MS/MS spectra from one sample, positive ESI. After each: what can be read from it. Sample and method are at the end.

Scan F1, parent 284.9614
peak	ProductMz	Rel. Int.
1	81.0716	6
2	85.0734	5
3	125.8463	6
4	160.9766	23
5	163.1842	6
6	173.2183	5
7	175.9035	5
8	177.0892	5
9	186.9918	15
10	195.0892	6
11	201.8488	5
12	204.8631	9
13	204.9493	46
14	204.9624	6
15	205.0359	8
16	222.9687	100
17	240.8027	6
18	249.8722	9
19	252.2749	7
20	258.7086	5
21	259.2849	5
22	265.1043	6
Tentatively Tris(2-chloroethyl) phosphate, O=P(OCCCl)(OCCCl)OCCCl (C6H12Cl3O4P, [M+H]+). Class: Organic phosphoric acids and derivatives. Confidence 0.56. Elutes at 17.4 min.
Structure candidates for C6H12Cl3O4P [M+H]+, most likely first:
- Tris(2-chloroethyl) phosphate, O=P(OCCCl)(OCCCl)OCCCl 56%
- none of these 44%

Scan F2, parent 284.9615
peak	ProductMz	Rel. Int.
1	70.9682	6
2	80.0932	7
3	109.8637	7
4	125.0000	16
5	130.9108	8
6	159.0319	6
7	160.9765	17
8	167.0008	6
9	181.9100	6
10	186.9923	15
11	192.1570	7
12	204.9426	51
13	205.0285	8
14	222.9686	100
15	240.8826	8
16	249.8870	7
[M+H]+ of C6H12Cl3O4P, probably Tris(2-chloroethyl) phosphate, O=P(OCCCl)(OCCCl)OCCCl. A better scan would help confirm this. Confidence 0.81. Elutes at 18.4 min.
Structure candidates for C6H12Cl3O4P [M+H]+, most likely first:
- Tris(2-chloroethyl) phosphate, O=P(OCCCl)(OCCCl)OCCCl 81%
- none of these 19%

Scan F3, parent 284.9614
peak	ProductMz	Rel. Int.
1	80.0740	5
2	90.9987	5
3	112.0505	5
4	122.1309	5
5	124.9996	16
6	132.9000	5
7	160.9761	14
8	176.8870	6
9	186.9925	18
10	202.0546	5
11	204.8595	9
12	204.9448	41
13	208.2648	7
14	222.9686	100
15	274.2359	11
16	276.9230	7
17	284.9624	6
[M+H]+ of C6H12Cl3O4P, probably Tris(2-chloroethyl) phosphate, O=P(OCCCl)(OCCCl)OCCCl. A better scan would help confirm this. Confidence 0.87. Elutes at 18.4 min.
Structure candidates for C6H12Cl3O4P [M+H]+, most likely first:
- Tris(2-chloroethyl) phosphate, O=P(OCCCl)(OCCCl)OCCCl 87%
- none of these 13%

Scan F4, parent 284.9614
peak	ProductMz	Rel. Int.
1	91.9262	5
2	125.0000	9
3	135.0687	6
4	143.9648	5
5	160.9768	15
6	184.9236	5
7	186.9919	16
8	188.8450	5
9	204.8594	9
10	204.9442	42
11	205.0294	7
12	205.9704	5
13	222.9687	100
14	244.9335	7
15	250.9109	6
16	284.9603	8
[M+H]+ of C6H12Cl3O4P, probably Tris(2-chloroethyl) phosphate, O=P(OCCCl)(OCCCl)OCCCl. A better scan would help confirm this. Confidence 0.81. Elutes at 18.5 min.
Structure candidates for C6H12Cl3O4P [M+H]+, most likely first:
- Tris(2-chloroethyl) phosphate, O=P(OCCCl)(OCCCl)OCCCl 81%
- none of these 19%

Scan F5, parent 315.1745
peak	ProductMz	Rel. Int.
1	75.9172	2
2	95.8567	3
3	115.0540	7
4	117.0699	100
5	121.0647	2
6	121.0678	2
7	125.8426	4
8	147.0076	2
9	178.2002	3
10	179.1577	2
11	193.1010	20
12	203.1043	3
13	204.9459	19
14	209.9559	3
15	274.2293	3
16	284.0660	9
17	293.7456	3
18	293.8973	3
Formula candidates: C23H23O+ (40% of fragment height). Under C23H23O+: assigned ions: 193.1010 C15H13+, 117.0699 C9H9+, 115.0540 C9H7+. Elutes at 18.8 min.

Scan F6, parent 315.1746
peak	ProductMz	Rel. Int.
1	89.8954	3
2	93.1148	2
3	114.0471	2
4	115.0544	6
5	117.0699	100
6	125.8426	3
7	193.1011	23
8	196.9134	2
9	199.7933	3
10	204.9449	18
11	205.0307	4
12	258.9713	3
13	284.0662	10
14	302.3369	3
Formula candidates: C23H23O+ (43% of fragment height). Under C23H23O+: peaks explained: 193.1011 C15H13+, 117.0699 C9H9+, 115.0544 C9H7+. Elutes at 18.8 min.

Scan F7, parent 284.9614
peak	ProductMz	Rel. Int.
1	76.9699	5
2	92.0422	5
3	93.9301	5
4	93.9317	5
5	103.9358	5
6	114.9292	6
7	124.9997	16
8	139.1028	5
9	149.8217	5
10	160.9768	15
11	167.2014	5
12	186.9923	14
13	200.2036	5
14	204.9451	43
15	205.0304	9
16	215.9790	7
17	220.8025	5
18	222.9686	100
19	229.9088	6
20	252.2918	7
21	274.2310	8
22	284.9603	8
[M+H]+ of C6H12Cl3O4P, probably Tris(2-chloroethyl) phosphate, O=P(OCCCl)(OCCCl)OCCCl. A better scan would help confirm this. Confidence 0.78. Elutes at 19.0 min.
Structure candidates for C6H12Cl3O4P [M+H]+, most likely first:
- Tris(2-chloroethyl) phosphate, O=P(OCCCl)(OCCCl)OCCCl 78%
- none of these 22%

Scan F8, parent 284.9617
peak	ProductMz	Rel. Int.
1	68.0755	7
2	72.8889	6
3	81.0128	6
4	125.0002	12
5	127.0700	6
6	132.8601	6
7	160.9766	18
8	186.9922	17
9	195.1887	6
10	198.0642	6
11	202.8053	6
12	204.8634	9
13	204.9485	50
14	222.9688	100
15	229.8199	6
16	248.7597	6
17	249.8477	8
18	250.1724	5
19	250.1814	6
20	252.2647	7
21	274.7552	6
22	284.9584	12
Tentatively Tris(2-chloroethyl) phosphate, O=P(OCCCl)(OCCCl)OCCCl (C6H12Cl3O4P, [M+H]+). Class: Organic phosphoric acids and derivatives. Confidence 0.56. Elutes at 19.7 min.
Structure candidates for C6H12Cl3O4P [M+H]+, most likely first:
- Tris(2-chloroethyl) phosphate, O=P(OCCCl)(OCCCl)OCCCl 56%
- none of these 44%

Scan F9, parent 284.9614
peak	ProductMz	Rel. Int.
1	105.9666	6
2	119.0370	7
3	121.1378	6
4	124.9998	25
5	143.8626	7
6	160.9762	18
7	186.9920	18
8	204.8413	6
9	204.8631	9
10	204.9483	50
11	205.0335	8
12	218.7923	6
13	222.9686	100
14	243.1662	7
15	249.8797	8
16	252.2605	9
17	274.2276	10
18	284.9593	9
[M+H]+ of C6H12Cl3O4P, probably Tris(2-chloroethyl) phosphate, O=P(OCCCl)(OCCCl)OCCCl. A better scan would help confirm this. Confidence 0.89. Elutes at 19.8 min.
Structure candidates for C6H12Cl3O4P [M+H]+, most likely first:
- Tris(2-chloroethyl) phosphate, O=P(OCCCl)(OCCCl)OCCCl 89%
- none of these 11%

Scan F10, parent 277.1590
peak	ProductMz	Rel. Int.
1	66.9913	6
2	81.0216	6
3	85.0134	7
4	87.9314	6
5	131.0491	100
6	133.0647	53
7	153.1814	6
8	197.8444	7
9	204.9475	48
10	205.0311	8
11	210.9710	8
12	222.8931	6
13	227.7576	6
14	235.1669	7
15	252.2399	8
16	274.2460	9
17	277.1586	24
Ion formula probably C20H21O+. A better scan would help confirm this. Confidence 0.71. Elutes at 20.7 min.
Fragment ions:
- 131.0491 C9H7O+
- 133.0647 C9H9O+
- 277.1586 C20H21O+ precursor

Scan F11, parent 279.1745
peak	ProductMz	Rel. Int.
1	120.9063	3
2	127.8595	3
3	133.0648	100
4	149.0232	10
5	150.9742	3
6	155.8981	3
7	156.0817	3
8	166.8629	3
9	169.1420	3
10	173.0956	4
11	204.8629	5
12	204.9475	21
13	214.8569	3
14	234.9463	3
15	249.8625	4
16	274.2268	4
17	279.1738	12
Formula candidates: C20H23O+ (29% of fragment height). Elutes at 21.8 min.

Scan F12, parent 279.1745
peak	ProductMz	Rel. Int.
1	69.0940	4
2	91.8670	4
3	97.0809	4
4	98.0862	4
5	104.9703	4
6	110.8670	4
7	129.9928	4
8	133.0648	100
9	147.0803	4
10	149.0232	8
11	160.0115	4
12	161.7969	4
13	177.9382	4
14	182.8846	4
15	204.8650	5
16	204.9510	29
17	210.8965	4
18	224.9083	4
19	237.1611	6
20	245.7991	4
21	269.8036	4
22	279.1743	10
Ion formula C20H23O+; adduct and structure open. A better scan would help confirm this. Confidence 0.97. Elutes at 21.8 min.
Fragment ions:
- 133.0648 C9H9O+
- 279.1743 C20H23O+ precursor

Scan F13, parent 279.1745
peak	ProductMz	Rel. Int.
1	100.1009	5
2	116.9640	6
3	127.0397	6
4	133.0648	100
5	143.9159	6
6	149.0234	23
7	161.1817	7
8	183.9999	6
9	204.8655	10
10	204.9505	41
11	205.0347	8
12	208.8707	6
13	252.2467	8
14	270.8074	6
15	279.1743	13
Ion formula C20H23O+; adduct and structure open. A better scan would help confirm this. Confidence 0.97. Elutes at 21.9 min.
Fragment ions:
- 133.0648 C9H9O+
- 279.1743 C20H23O+ precursor

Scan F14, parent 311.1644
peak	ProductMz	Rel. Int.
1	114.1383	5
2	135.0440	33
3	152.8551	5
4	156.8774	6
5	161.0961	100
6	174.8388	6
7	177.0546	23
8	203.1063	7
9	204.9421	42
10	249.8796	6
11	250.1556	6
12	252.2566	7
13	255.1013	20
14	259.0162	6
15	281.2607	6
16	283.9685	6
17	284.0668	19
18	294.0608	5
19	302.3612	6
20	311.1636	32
Tentatively Avobenzone, COc1ccc(C(=O)CC(=O)c2ccc(C(C)(C)C)cc2)cc1 (C20H22O3, [M+H]+). A better scan would help confirm this. Confidence 0.57. Elutes at 22.0 min.
Fragment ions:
- 135.0440 C8H7O2+
- 161.0961 C11H13O+
- 177.0546 C10H9O3+
- 203.1063 C13H15O2+
- 255.1013 C16H15O3+ loss of C4H8
- 311.1636 C20H23O3+ precursor
Structure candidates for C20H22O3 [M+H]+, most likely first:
- Avobenzone, COc1ccc(C(=O)CC(=O)c2ccc(C(C)(C)C)cc2)cc1 57%
- COc1ccc(C(O)=CC(=O)c2ccc(C(C)(C)C)cc2)cc1 3%
- none of these 40%

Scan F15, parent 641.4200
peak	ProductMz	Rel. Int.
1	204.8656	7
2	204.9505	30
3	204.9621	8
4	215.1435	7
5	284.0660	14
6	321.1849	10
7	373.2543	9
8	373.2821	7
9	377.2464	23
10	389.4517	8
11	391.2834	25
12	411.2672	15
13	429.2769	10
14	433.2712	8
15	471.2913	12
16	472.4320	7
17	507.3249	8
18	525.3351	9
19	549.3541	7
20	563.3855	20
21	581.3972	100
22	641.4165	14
Ion formula probably C42H57O5+. Confidence 0.69. Elutes at 22.8 min.
Fragment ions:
- 215.1435 C15H19O+
- 321.1849 C22H25O2+
- 377.2464 C26H33O2+
- 391.2834 C24H39O4+
- 411.2672 C30H35O+
- 507.3249 C36H43O2+
- 525.3351 C36H45O3+
- 581.3972 C40H53O3+ loss of C2H4O2
- 641.4165 C42H57O5+ precursor
Structure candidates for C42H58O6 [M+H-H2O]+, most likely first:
- Fucoxanthin, CC(=O)OC1CC(C)(C)C(=C=CC(C)=CC=CC(C)=CC=CC=C(C)C=CC=C(C)C(=O)CC23OC2(C)CC(O)CC3(C)C)C(C)(O)C1 30%
- none of these 70%

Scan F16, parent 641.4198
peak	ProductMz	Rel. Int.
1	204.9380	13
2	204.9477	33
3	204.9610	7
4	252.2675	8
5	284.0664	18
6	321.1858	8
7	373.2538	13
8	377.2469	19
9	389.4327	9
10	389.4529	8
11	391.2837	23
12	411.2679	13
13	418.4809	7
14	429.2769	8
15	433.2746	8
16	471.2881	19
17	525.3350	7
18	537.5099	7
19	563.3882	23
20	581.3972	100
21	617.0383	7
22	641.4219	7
[M+H-H2O]+ of C42H58O6; a weak lead is Fucoxanthin, CC(=O)OC1CC(C)(C)C(=C=CC(C)=CC=CC(C)=CC=CC=C(C)C=CC=C(C)C(=O)CC23OC2(C)CC(O)CC3(C)C)C(C)(O)C1 or something close to it. Confidence 0.53. Elutes at 22.8 min.
Fragment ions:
- 321.1858 C22H25O2+
- 377.2469 C26H33O2+
- 391.2837 C24H39O4+
- 411.2679 C30H35O+
- 433.2746 C29H37O3+
- 471.2881 C32H39O3+
- 525.3350 C36H45O3+
- 563.3882 C40H51O2+ loss of C2H6O3
- 581.3972 C40H53O3+ loss of C2H4O2
- 641.4219 C42H57O5+ precursor
Structure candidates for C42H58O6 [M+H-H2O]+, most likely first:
- Fucoxanthin, CC(=O)OC1CC(C)(C)C(=C=CC(C)=CC=CC(C)=CC=CC=C(C)C=CC=C(C)C(=O)CC23OC2(C)CC(O)CC3(C)C)C(C)(O)C1 25%
- none of these 75%

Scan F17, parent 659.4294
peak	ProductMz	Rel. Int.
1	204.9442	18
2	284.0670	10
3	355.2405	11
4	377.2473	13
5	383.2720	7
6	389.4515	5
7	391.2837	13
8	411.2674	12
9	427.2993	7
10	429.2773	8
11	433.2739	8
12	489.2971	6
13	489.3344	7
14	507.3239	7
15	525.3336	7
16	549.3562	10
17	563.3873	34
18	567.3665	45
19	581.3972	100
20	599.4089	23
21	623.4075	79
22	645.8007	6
Tentatively Fucoxanthin, CC(=O)OC1CC(C)(C)C(=C=CC(C)=CC=CC(C)=CC=CC=C(C)C=CC=C(C)C(=O)CC23OC2(C)CC(O)CC3(C)C)C(C)(O)C1 (C42H58O6, [M+H]+). Confidence 0.69. Elutes at 22.8 min.
Fragment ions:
- 377.2473 C26H33O2+
- 391.2837 C24H39O4+
- 411.2674 C30H35O+
- 427.2993 C31H39O+
- 433.2739 C29H37O3+
- 549.3562 C35H49O5+
- 563.3873 C40H51O2+ loss of C2H8O4
- 567.3665 C35H51O6+ loss of C7H8
- 581.3972 C40H53O3+ loss of C2H6O3
- 599.4089 C40H55O4+ loss of C2H4O2
Structure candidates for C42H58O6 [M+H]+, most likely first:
- Fucoxanthin, CC(=O)OC1CC(C)(C)C(=C=CC(C)=CC=CC(C)=CC=CC=C(C)C=CC=C(C)C(=O)CC23OC2(C)CC(O)CC3(C)C)C(C)(O)C1 69%
- none of these 31%

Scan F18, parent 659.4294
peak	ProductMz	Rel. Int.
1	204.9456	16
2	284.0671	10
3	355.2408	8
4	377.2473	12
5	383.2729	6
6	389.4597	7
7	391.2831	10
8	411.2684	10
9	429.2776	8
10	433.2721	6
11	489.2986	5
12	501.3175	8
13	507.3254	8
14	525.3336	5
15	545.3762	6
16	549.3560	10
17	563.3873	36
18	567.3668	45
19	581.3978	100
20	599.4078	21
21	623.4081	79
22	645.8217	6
Tentatively Fucoxanthin, CC(=O)OC1CC(C)(C)C(=C=CC(C)=CC=CC(C)=CC=CC=C(C)C=CC=C(C)C(=O)CC23OC2(C)CC(O)CC3(C)C)C(C)(O)C1 (C42H58O6, [M+H]+). Confidence 0.68. Elutes at 22.9 min.
Fragment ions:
- 377.2473 C26H33O2+
- 383.2729 C29H35+
- 391.2831 C24H39O4+
- 411.2684 C30H35O+
- 429.2776 C30H37O2+
- 489.2986 C32H41O4+
- 545.3762 C40H49O+
- 549.3560 C35H49O5+
- 563.3873 C40H51O2+ loss of C2H8O4
- 567.3668 C35H51O6+ loss of C7H8
- 581.3978 C40H53O3+ loss of C2H6O3
- 599.4078 C40H55O4+ loss of C2H4O2
- 623.4081 C42H55O4+ loss of 2 H2O
Structure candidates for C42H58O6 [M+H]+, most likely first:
- Fucoxanthin, CC(=O)OC1CC(C)(C)C(=C=CC(C)=CC=CC(C)=CC=CC=C(C)C=CC=C(C)C(=O)CC23OC2(C)CC(O)CC3(C)C)C(C)(O)C1 68%
- none of these 32%

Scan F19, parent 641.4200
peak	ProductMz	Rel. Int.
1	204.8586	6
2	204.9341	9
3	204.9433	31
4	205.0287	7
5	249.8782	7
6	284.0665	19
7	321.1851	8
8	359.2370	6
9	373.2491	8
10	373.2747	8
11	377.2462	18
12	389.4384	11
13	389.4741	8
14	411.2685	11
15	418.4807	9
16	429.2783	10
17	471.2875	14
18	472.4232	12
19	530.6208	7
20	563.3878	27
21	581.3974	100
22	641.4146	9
Ion formula probably C42H57O5+. Confidence 0.55. Elutes at 22.9 min.
Fragment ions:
- 321.1851 C22H25O2+
- 359.2370 C26H31O+
- 373.2747 C24H37O3+
- 411.2685 C30H35O+
- 429.2783 C30H37O2+
- 563.3878 C40H51O2+ loss of C2H6O3
- 581.3974 C40H53O3+ loss of C2H4O2
- 641.4146 C42H57O5+ precursor
Structure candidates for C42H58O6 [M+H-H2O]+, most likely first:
- Fucoxanthin, CC(=O)OC1CC(C)(C)C(=C=CC(C)=CC=CC(C)=CC=CC=C(C)C=CC=C(C)C(=O)CC23OC2(C)CC(O)CC3(C)C)C(C)(O)C1 30%
- none of these 70%

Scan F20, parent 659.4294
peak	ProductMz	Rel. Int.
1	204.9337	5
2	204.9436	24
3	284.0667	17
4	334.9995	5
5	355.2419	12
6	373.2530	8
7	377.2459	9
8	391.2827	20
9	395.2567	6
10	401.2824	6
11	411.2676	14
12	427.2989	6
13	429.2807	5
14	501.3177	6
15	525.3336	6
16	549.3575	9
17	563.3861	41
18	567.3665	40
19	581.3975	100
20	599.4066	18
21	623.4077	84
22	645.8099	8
Tentatively Fucoxanthin, CC(=O)OC1CC(C)(C)C(=C=CC(C)=CC=CC(C)=CC=CC=C(C)C=CC=C(C)C(=O)CC23OC2(C)CC(O)CC3(C)C)C(C)(O)C1 (C42H58O6, [M+H]+). Confidence 0.68. Elutes at 22.9 min.
Fragment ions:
- 355.2419 C27H31+
- 373.2530 C27H33O+
- 411.2676 C30H35O+
- 427.2989 C31H39O+
- 549.3575 C35H49O5+
- 567.3665 C35H51O6+ loss of C7H8
- 581.3975 C40H53O3+ loss of C2H6O3
- 623.4077 C42H55O4+ loss of 2 H2O
Structure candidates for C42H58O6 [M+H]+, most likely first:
- Fucoxanthin, CC(=O)OC1CC(C)(C)C(=C=CC(C)=CC=CC(C)=CC=CC=C(C)C=CC=C(C)C(=O)CC23OC2(C)CC(O)CC3(C)C)C(C)(O)C1 68%
- none of these 32%

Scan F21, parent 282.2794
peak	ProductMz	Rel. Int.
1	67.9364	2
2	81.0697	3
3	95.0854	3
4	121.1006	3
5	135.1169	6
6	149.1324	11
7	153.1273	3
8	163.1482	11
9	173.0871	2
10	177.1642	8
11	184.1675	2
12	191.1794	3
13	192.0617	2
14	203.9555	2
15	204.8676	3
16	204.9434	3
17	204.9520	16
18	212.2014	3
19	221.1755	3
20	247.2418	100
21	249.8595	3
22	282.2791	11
Ion formula C18H36NO+; adduct and structure open. A better scan would help confirm this. Confidence 0.93. Elutes at 23.3 min.
Fragment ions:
- 135.1169 C10H15+
- 149.1324 C11H17+
- 247.2418 C18H31+ loss of H2O + NH3
- 282.2791 C18H36NO+ precursor

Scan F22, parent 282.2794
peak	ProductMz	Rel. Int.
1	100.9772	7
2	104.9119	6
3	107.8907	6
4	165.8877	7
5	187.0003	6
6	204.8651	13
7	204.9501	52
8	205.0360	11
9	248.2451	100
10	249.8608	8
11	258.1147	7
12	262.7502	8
Ion formula C18H36NO+; adduct and structure open. A better scan would help confirm this. Much of the strong signal is not assigned to this ion. Elutes at 23.4 min.

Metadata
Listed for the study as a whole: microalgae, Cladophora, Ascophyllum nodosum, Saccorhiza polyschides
Acquired on: LTQ Orbitrap
Material: microalgal culture extract
Extract: ethyl acetate
Strain: CCAP 941-1A
Study: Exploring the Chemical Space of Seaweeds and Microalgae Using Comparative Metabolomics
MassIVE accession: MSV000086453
